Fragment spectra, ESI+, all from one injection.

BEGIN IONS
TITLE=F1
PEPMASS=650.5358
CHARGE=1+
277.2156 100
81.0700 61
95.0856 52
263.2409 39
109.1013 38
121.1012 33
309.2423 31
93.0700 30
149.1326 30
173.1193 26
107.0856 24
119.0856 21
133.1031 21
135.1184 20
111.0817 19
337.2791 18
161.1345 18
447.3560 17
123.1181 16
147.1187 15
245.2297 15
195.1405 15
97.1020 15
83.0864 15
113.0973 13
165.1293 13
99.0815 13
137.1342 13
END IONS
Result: Fragments: 277.2156 C18H29O2+, 81.0700 C6H9+. Ion formula probably C39H72NO6+. RT = 6.3 min

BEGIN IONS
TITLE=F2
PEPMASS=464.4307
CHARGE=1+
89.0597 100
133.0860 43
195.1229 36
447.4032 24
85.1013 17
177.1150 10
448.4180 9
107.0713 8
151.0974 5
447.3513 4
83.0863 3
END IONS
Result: Neutral losses: NH3 to 447.4032. [M+NH4]+ of C26H54O5; a weak lead is 2-[2-[2-(2-octadecoxyethoxy)ethoxy]ethoxy]ethanol, CCCCCCCCCCCCCCCCCCOCCOCCOCCOCCO or something close to it. RT = 6.3 min.
Possible structures for C26H54O5 [M+NH4]+ (probability): 2-[2-[2-(2-octadecoxyethoxy)ethoxy]ethoxy]ethanol, CCCCCCCCCCCCCCCCCCOCCOCCOCCOCCO 0.69 | something else 0.31

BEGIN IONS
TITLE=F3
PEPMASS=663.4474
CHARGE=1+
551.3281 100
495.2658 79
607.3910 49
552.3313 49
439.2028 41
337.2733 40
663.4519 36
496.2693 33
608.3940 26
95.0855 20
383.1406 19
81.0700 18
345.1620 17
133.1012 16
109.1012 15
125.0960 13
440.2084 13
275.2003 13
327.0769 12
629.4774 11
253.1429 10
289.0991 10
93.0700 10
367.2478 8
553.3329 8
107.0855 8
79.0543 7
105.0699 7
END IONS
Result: Fragments with one fitting formula: 133.1012 C10H13+, 109.1012 C8H13+, 107.0855 C8H11+, 105.0699 C8H9+, 95.0855 C7H11+, 93.0700 C7H9+, 81.0700 C6H9+, 79.0543 C6H7+. Formula: undetermined. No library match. RT = 6.3 min

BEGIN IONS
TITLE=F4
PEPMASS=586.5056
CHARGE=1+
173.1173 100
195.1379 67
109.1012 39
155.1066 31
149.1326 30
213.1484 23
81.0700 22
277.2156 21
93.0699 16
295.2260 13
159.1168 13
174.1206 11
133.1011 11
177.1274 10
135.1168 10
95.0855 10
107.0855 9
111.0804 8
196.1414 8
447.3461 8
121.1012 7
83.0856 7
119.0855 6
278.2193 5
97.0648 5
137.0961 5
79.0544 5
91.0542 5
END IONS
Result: Fragments with one fitting formula: 159.1168 C12H15+, 149.1326 C11H17+, 135.1168 C10H15+, 133.1011 C10H13+, 109.1012 C8H13+, 95.0855 C7H11+, 93.0699 C7H9+, 81.0700 C6H9+. Candidate ion formulas, none certain: C34H68NO6+, score 0.60. Top candidate: [M+NH4]+ of C34H64O6. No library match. RT = 6.3 min

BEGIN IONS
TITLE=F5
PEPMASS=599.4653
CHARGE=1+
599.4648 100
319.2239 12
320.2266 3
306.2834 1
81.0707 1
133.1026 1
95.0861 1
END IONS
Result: Ion formula probably C38H63O5+. Another ion of the same compound would help confirm this. RT = 6.3 min

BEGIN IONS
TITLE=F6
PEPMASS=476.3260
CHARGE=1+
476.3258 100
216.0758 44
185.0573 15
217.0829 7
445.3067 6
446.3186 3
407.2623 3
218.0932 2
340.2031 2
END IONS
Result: Candidate ion formulas, none certain: C30H42N3O2+, score 0.13. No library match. RT = 6.3 min

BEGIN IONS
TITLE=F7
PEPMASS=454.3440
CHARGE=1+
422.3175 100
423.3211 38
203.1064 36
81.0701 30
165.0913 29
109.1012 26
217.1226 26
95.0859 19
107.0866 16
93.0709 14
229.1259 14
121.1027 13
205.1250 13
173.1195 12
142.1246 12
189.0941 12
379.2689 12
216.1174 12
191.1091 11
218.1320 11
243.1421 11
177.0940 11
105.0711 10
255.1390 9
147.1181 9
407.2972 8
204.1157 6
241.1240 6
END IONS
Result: Neutral losses: CH4O to 422.3175. Fragments with one fitting formula: 109.1012 C8H13+, 107.0866 C8H11+, 95.0859 C7H11+, 93.0709 C7H9+, 81.0701 C6H9+. Formula: undetermined. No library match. RT = 6.3 min

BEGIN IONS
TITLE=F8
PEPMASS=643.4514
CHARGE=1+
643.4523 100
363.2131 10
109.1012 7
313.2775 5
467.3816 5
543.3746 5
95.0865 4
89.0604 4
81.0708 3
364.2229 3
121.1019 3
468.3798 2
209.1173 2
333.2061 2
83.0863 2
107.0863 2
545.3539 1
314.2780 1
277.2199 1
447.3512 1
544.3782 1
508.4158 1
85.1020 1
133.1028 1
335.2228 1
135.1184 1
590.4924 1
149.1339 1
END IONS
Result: Fragments with one fitting formula: 121.1019 C9H13+, 109.1012 C8H13+, 107.0863 C8H11+, 95.0865 C7H11+, 89.0604 C4H9O2+, 85.1020 C6H13+, 83.0863 C6H11+, 81.0708 C6H9+. Candidate ion formulas, none certain: C34H63N2O9+, score 0.13. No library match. RT = 6.3 min

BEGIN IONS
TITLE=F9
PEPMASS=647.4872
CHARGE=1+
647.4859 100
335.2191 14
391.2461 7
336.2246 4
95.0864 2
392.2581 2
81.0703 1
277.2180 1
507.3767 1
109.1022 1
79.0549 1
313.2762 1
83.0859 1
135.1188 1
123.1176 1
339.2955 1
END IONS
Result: Assigned ions: 391.2461 C21H36NaO5+, 335.2191 C18H32NaO4+, 95.0864 C7H11+. C37H68NaO7+; most likely C37H68O7 as [M+Na]+. No structure assigned. RT = 6.3 min

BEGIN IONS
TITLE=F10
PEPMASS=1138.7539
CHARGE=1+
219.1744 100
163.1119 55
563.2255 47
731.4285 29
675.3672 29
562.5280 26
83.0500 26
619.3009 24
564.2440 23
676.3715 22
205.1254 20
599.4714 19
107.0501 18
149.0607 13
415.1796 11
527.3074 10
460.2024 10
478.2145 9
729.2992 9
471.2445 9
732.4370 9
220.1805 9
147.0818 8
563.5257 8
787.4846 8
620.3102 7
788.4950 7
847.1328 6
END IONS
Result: Fragments with one fitting formula: 107.0501 C7H7O+, 83.0500 C5H7O+. Formula: undetermined. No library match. RT = 6.3 min

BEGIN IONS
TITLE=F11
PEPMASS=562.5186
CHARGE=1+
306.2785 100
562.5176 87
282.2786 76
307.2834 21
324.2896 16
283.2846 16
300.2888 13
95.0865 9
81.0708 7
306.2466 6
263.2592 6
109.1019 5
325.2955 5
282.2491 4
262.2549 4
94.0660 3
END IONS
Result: Peaks explained: 324.2896 C20H38NO2+, 306.2785 C20H36NO+, 300.2888 C18H38NO2+, 282.2786 C18H36NO+, 95.0865 C7H11+, 81.0708 C6H9+. Likely the lipid Cer 36:3;O2 (C36H67NO3, [M+H]+). RT = 6.3 min

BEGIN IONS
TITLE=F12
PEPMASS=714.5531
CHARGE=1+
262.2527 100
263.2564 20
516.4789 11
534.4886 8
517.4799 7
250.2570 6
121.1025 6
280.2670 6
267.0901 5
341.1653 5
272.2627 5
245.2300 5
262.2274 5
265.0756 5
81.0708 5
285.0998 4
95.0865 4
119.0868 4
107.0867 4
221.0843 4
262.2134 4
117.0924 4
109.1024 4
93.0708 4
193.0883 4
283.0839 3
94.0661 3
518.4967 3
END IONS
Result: C40H76NO9+; most likely C40H75NO9 as [M+H]+. No structure assigned. RT = 6.3 min

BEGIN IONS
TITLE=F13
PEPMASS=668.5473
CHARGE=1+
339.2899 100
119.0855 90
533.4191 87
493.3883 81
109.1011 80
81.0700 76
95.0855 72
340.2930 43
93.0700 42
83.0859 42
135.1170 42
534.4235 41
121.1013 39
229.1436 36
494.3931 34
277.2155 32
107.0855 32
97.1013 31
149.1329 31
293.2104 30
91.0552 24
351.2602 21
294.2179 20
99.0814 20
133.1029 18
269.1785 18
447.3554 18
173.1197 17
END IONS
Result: Ion formula probably C39H74NO7+. RT = 6.3 min

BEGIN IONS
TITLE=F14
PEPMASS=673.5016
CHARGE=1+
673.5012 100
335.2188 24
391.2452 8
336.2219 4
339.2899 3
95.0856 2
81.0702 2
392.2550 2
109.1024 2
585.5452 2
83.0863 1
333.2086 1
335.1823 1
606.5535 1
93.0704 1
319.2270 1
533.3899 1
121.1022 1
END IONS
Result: Ion formula probably C39H70NaO7+. RT = 6.3 min

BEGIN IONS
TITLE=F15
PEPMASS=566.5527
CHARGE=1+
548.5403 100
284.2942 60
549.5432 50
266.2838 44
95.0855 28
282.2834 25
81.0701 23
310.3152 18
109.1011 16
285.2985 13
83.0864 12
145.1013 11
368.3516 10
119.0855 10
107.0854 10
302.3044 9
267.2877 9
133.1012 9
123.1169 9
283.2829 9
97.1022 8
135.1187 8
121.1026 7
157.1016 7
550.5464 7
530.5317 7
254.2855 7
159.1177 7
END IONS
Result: Neutral losses: H2O to 548.5403. Tentatively the lipid Cer 36:1;O2 (C36H71NO3, [M+H]+). RT = 6.4 min

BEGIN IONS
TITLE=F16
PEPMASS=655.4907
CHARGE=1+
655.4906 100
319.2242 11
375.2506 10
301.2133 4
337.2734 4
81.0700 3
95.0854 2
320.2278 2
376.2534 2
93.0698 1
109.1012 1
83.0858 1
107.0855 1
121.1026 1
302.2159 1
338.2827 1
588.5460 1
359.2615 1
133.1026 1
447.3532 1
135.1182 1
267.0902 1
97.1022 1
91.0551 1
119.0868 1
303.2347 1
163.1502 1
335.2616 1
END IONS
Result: Fragments: 319.2242 C18H32NaO3+, 301.2133 C18H30NaO2+, 109.1012 C8H13+, 95.0854 C7H11+, 93.0698 C7H9+, 81.0700 C6H9+. Ion formula probably C39H68NaO6+. RT = 6.4 min

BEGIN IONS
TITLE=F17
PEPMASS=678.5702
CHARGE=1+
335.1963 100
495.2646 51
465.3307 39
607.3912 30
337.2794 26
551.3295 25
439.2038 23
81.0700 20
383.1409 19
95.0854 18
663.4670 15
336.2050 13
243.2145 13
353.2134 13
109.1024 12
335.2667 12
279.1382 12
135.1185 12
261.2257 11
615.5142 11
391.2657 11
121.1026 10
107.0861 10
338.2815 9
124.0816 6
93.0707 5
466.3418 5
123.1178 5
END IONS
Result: Fragments with one fitting formula: 107.0861 C8H11+, 95.0854 C7H11+, 93.0707 C7H9+, 81.0700 C6H9+. Formula: undetermined. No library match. RT = 6.4 min

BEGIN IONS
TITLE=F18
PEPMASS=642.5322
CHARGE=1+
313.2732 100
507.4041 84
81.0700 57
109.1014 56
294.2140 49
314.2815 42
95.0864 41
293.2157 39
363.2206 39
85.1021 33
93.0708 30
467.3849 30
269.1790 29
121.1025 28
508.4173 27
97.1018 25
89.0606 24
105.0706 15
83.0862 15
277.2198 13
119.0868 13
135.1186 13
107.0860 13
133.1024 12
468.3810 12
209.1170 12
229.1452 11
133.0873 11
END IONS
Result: Ion formula probably C37H72NO7+. RT = 6.4 min

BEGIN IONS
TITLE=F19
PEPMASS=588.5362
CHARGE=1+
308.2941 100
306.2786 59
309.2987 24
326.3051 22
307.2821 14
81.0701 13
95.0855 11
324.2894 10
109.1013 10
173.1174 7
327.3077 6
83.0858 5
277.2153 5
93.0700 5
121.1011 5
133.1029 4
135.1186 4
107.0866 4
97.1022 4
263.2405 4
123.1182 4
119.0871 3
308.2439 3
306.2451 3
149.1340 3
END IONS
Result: Likely the lipid Cer 36:1;O2 (C36H71NO3, [M+Na]+). Another ion of the same compound would help confirm this. RT = 6.4 min

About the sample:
Organism or sample type: Zea mays with Bacillus subtilis
MS platform: Q-Exactive
Preparation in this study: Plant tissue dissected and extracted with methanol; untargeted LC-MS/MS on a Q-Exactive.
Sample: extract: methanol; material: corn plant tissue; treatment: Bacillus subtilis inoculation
Dataset: Corn-Bacillus Interaction V
Keywords: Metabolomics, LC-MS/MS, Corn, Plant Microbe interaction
